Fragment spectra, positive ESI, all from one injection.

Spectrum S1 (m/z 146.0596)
m/z 89.0327=8|89.0546=6|90.0469=5|91.0538=82 "C7H7+ (loss of C2HNO)"|92.0565=4|104.9813=6|116.0508=5|117.0561=100 "C8H7N+•"|118.0634=77|119.0656=13.
Assignment: Ion formula C9H8NO+; adduct and structure open. Class: Indoles and derivatives. A better scan would help confirm this. (p = 0.98). Observed at 3.1 min.

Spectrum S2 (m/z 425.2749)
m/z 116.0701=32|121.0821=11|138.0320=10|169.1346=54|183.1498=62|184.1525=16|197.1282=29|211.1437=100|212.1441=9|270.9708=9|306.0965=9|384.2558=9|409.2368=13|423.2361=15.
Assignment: Ion formula probably C21H37N4O5+. Observed at 3.3 min.

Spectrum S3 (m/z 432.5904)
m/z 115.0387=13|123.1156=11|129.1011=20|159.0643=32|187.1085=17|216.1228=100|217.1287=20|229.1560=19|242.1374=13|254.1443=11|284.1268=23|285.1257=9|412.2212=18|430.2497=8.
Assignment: Low-mass fragments fit 123.1156 C9H15+, 115.0387 C5H7O3+. Observed at 3.4 min.

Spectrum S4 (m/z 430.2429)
m/z 99.0431=5 "C5H7O2+"|115.0449=6|129.1002=11|159.0637=22 "C7H11O4+"|169.0944=5|183.1454=5|216.1225=100 "C10H18NO4+"|217.1264=12|229.1537=22|242.1358=6|369.2083=5|395.1986=5|412.2207=12|427.2556=4.
Assignment: Ion formula probably C21H36NO8+. (p = 0.55). Observed at 3.4 min.

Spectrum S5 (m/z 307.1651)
m/z 109.1038=7|123.0821=5|123.1236=6|126.0965=10|136.0742=100 "C8H10NO+ (loss of C8H13NO3)"|137.0793=24|138.0910=72 "C8H12NO+ (loss of C8H11NO3)"|139.0967=14|152.0658=5|157.0026=5|164.0697=87 "C9H10NO2+ (loss of C7H13NO2)"|165.0732=13|166.0860=12 "C9H12NO2+ (loss of C7H11NO2)"|254.1181=5.
Assignment: Ion formula probably C16H23N2O4+. Another ion of the same compound would help confirm this. (p = 0.85). Observed at 3.4 min.

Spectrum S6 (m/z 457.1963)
m/z 185.1060=10 "C12H13N2+"|201.0597=8|263.0758=9|265.0863=10 "C17H13O3+ (loss of C7H16N2O4)"|295.0964=10 "C18H15O4+ (loss of C6H14N2O3)"|308.0660=26 "C18H12O5+•"|319.0607=8|323.0920=100 "C22H13NO2+•"|324.0917=12|325.1063=14 "C19H17O5+ (loss of C5H12N2O2)"|326.0721=11|336.0628=8|351.0858=74|352.0918=11.
Assignment: Ion formula probably C24H29N2O7+. (p = 0.76). Observed at 3.4 min.
Candidates, with the chance of each: Mitopodozide, CCNNC(=O)C1C(c2cc(OC)c(OC)c(OC)c2)c2cc3c(cc2C(O)C1CO)OCO3 as [M+H-H2O]+: 13%; CCN(CC)Cc1ccc(O)c2c1CC1CC3CC(=O)C(C(N)=O)=C(O)C3(O)C(=O)C1=C2O as [M+H]+: 4%; COc1cc(C=CC(=O)O)cc(-c2cc(C=CC(=O)NCCCCN)cc(OC)c2O)c1O as [M+H]+ (in silico): 4%; other: 79%

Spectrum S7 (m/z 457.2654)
m/z 86.0985=13|116.0701=11 "C5H10NO2+"|164.0706=19 "C9H10NO2+"|185.1072=8 "C12H13N2+"|215.1383=100 "C10H19N2O3+"|224.0876=10 "C6H14N3O6+"|243.1361=15 "C16H19O2+"|245.1050=9 "C17H13N2+"|308.0703=12|314.0972=17 "C12H16N3O7+ (loss of C9H21N)"|315.0847=12|324.0954=12|332.0988=62|387.2456=9 "C19H35N2O6+ (loss of C2H2N2O)".
Assignment: Ion formula probably C21H37N4O7+. (p = 0.54). Observed at 3.5 min.

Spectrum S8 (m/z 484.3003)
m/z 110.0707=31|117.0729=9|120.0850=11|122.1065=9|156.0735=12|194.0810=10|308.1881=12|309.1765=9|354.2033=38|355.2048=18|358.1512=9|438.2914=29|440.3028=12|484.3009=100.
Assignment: Low-mass fragments fit 110.0707 C5H8N3+. Possible markers: 110.0707 (histidine immonium). Observed at 3.6 min.

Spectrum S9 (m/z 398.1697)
m/z 130.0649=10 "C9H8N+"|227.1174=100 "C14H15N2O+ (loss of C7H9NO4)"|228.1202=12|255.1119=28 "C15H15N2O2+ (loss of C6H9NO3)".
Assignment: Ion C21H24N3O5+, likely [M+H]+ of C21H23N3O5; structure open. (p = 0.81). Observed at 3.7 min.
Candidates for C21H23N3O5 [M+H]+, with the chance of each: O=C(Cc1c[nH]c2ccccc12)C(=O)N1CCCC1C(=O)N1CCCC1C(=O)O (in silico): 21%; other: 79%

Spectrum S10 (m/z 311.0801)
m/z 92.0497=7 "C6H6N+ from *c1ccc(N)cc1"|108.0443=40 "C6H6NO+"|141.0532=6 "C7H9O3+ (loss of C5H6N4OS)"|154.0598=18 "C6H8N3O2+ from *Nc1cc(OC)nc(OC)n1"|155.0678=7|156.0108=24 "C6H6NO2S+ from *S(=O)(=O)c1ccc(N)cc1"|156.0761=100 "C6H10N3O2+ from *Nc1cc(OC)nc(OC)n1"|157.0478=4|157.0778=6|173.0572=14 "C9H7N3O+•"|218.0231=9 "C6H8N3O4S+ from *S(=O)(=O)Nc1cc(OC)nc(OC)n1"|230.0796=7|245.1017=11 "C12H13N4O2+ (loss of H2O2S)"|311.0796=11 "C12H15N4O4S+ (precursor)".
Assignment: [M+H]+ of C12H14N4O4S, probably Sulfadimethoxine, COc1cc(NS(=O)(=O)c2ccc(N)cc2)nc(OC)n1. Class: Benzene and substituted derivatives. (p = 0.78). Observed at 3.9 min.
Candidates for C12H14N4O4S [M+H]+, with the chance of each: Sulfadimethoxine, COc1cc(NS(=O)(=O)c2ccc(N)cc2)nc(OC)n1: 78%; sulphamoprine, COc1cc(OC)nc(NS(=O)(=O)c2ccc(N)cc2)n1: 9%; Sulfadoxine, COc1ncnc(NS(=O)(=O)c2ccc(N)cc2)c1OC: 5%; other: 8%

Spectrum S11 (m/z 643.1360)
m/z 123.0454=5|180.1062=4|183.1172=5 "C9H20NaS+"|186.0911=5|251.1220=5|318.1263=8|333.0623=100|334.0622=9|335.0622=11|602.0325=4.
Assignment: Ion formula probably C24H28N8NaO8S2+. A better scan would help confirm this. (p = 0.77). Observed at 3.9 min.

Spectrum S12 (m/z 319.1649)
m/z 106.0645=10 "C7H8N+"|107.0714=7|124.0725=6|132.0831=6|134.0606=30|135.0646=8|136.0746=5 "C8H10NO+ (loss of C9H13NO3)"|148.0746=100 "C9H10NO+ (loss of C8H13NO3)"|149.0797=15|166.0843=36|176.0702=17 "C10H10NO2+ (loss of C7H13NO2)"|194.0799=58 "C10H12NO3+ (loss of C7H11NO)"|195.0817=7|259.1417=5 "C15H19N2O2+ (loss of C2H4O2)".
Assignment: Ion C17H23N2O4+, likely [M+H]+ of C17H22N2O4; structure open. (p = 0.86). Observed at 3.9 min.

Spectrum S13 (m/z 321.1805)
m/z 83.0871=10|94.0669=12|108.0813=86 "C7H10N+"|126.0907=28 "C7H12NO+ (loss of C10H13NO3)"|136.0753=89 "C8H10NO+ (loss of C9H15NO3)"|138.0531=11|150.0923=100|150.1308=9|151.0941=16|168.1012=52 "C9H14NO2+ (loss of C8H11NO2)"|169.1101=8|178.0845=39 "C10H12NO2+ (loss of C7H13NO2)"|196.0979=28|233.1588=9.
Assignment: Ion C17H25N2O4+, likely [M+H]+ of C17H24N2O4; structure open. A better scan would help confirm this. (p = 0.79). Observed at 4.0 min.

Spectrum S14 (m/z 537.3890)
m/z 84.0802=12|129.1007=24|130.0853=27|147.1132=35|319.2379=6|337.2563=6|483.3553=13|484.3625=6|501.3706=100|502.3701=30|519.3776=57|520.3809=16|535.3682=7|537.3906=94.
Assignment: Ion C30H53N2O6+, likely [M+H]+ of C30H52N2O6; structure open. Observed at 4.0 min.

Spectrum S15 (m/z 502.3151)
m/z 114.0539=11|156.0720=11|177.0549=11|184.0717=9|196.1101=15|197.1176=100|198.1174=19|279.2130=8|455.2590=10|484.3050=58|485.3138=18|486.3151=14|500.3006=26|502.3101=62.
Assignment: Precursor loses H2O to 484.3050. Low-mass fragments fit 114.0539 C5H8NO2+. Observed at 4.1 min.

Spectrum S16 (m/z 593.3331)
m/z 343.1647=100 "C19H23N2O4+"|344.1714=75 "C19H24N2O4+•"|345.1752=14|467.2388=5 "C28H35O6+ (loss of C5H10N4)"|468.2471=11 "C26H34N3O5+ (loss of C7H11NO)"|469.2520=7|591.3145=9|593.3323=15 "C33H45N4O6+ (precursor)".
Assignment: Ion C33H45N4O6+, likely [M+H]+ of C33H44N4O6; structure open. Class: Tetrapyrroles and derivatives. (p = 0.88). Observed at 4.1 min.
Candidates for C33H44N4O6 [M+H]+, with the chance of each: CCC1=C(C)C(=O)NC1CC1=NC(=Cc2[nH]c(CC3NC(=O)C(CC)C3C)c(C)c2CCC(=O)O)C(CCC(=O)O)=C1C (in silico): 12%; CCC=C(C)C(Cc1[nH]c(C=C2N=C(CC3NC(=O)C(C)=C3CC)C(C)=C2CCC(=O)O)c(CCC(=O)O)c1C)NC=O: 4%; other: 84%

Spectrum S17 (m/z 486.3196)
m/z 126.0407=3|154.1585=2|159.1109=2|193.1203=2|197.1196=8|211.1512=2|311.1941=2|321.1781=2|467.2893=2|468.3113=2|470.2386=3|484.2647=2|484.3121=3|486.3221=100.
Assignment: Ion formula C29H44NO5+; adduct and structure open. A better scan would help confirm this. Observed at 4.3 min.

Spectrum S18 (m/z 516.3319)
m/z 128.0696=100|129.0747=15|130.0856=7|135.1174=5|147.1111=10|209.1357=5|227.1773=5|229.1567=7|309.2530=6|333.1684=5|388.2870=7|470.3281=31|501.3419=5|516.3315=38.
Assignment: No confident match or formula. Observed at 4.5 min.

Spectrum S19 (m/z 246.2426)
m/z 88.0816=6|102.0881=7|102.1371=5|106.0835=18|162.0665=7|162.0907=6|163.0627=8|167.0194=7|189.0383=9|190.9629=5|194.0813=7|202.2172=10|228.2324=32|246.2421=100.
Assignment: Ion formula C14H32NO2+; adduct and structure open. Observed at 4.5 min.

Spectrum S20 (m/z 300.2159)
m/z 81.0433=9|95.0864=7|100.0749=34 "C5H10NO+"|101.0779=8|128.0702=100 "C6H10NO2+ (loss of C10H20O2)"|128.1434=17 "C8H18N+ (loss of C8H12O4)"|129.0737=17|142.0848=68 "C7H12NO2+ (loss of C9H18O2)"|142.1146=8|143.0861=21|189.0898=10|206.9834=7|254.2083=14|256.1704=8.
Assignment: Ion C16H30NO4+, likely [M+H]+ of C16H29NO4; structure open. (p = 0.76). Observed at 4.5 min.

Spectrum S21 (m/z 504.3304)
m/z 114.0550=95 "C5H8NO2+"|229.1590=6 "C16H21O+"|335.2358=16|353.2465=54 "C24H33O2+ (loss of C5H13NO4)"|354.2474=9|371.2569=100 "C24H35O3+ (loss of C5H11NO3)"|372.2625=29|373.2670=8|424.3078=8|502.2982=8|504.3304=30 "C29H46NO6+ (precursor)".
Assignment: Ion formula C29H46NO6+; adduct and structure open. A better scan would help confirm this. (p = 0.93). Observed at 4.5 min.
Candidates for C29H45NO6 [M+H]+, with the chance of each: C#CCC(NC(=O)CCC(C)C1CCC2C3C(O)CC4CC(O)CCC4(C)C3CC(O)C12C)C(=O)O: 12%; other: 88%

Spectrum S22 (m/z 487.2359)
m/z 145.0991=5|183.1148=7|197.1172=67 "C11H17O3+"|198.1227=12|229.1549=7|243.1740=8 "C17H23O+"|245.1562=5 "C13H25O2S+"|259.1689=12 "C17H23O2+"|335.2375=14 "C21H35OS+ (loss of C3H4O7)"|336.2350=6|353.2467=53|354.2503=12|371.2583=100 "C21H39O3S+ (loss of C3O5)"|372.2594=30.
Assignment: Ion formula probably C24H39O8S+. Class: Steroids and steroid derivatives. (p = 0.81). Observed at 4.5 min.
Candidates for C24H38O8S [M+H]+, with the chance of each: CC(CCC(=O)O)C1CCC2C3C(OS(=O)(=O)O)CC4CC(=O)CCC4(C)C3CC(O)C12C: 34%; CC(CCC(=O)O)C1CCC2C3C(O)C=C4CC(OS(=O)(=O)O)CCC4(C)C3CC(O)C12C (in silico): 3%; other: 63%

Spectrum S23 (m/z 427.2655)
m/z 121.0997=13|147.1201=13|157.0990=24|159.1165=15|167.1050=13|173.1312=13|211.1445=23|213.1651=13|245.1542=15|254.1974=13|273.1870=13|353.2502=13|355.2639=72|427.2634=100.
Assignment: Low-mass fragments fit 173.1312 C13H17+, 159.1165 C12H15+. Observed at 4.6 min.

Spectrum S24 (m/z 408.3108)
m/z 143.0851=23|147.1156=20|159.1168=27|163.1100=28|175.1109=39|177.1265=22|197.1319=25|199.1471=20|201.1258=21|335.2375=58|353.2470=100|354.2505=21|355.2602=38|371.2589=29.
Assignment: Ion formula probably C24H42NO4+. Observed at 4.7 min.

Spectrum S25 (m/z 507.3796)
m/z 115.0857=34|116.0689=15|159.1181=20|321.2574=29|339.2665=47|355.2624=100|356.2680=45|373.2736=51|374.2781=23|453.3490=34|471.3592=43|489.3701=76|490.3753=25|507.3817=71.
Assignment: Precursor loses 2 H2O to 471.3592. Low-mass fragments fit 115.0857 C5H11N2O+. Observed at 4.7 min.

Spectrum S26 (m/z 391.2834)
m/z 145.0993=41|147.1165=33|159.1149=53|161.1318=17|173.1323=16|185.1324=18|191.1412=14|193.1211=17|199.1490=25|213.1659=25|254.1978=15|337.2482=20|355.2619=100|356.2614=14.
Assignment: Ion C24H39O4+, likely [M+H]+ of C24H38O4; structure open. Observed at 4.8 min.

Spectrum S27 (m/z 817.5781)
m/z 86.0970=5|159.1163=7 "C12H15+"|169.0985=4|221.1610=5|337.2529=11 "C24H33O+"|353.2464=5 "C24H33O2+"|355.2628=100 "C24H35O2+"|356.2660=35|357.2628=5 "C20H37O5+"|371.2616=8|373.2731=62 "C24H37O3+"|374.2794=13.
Assignment: Ion formula probably C48H81O10+. (p = 0.72). Observed at 4.8 min.
Candidates for C24H40O5 [2M+H]+, with the chance of each: cholic acid, CC(CCC(=O)O)C1CCC2C3C(O)CC4CC(O)CCC4(C)C3CC(O)C12C: 30%; other: 70%

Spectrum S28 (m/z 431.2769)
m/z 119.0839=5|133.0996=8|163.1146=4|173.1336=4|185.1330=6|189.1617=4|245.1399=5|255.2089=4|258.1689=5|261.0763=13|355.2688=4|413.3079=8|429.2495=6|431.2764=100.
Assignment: Ion formula probably C24H40NaO5+. A better scan would help confirm this. Observed at 4.8 min.

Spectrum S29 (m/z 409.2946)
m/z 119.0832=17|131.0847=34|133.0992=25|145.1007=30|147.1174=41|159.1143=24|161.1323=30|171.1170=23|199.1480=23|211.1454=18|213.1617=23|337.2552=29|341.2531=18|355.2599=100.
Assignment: Ion formula C24H41O5+; adduct and structure open. Observed at 4.9 min.

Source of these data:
Species: Mus musculus
Instrument: impact
Study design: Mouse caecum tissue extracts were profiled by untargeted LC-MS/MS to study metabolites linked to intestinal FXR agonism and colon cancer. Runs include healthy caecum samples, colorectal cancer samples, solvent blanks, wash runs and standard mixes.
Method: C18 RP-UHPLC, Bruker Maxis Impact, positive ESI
Health: healthy
Material: caecum tissue
Extract: methanol-water (1:1)
Title: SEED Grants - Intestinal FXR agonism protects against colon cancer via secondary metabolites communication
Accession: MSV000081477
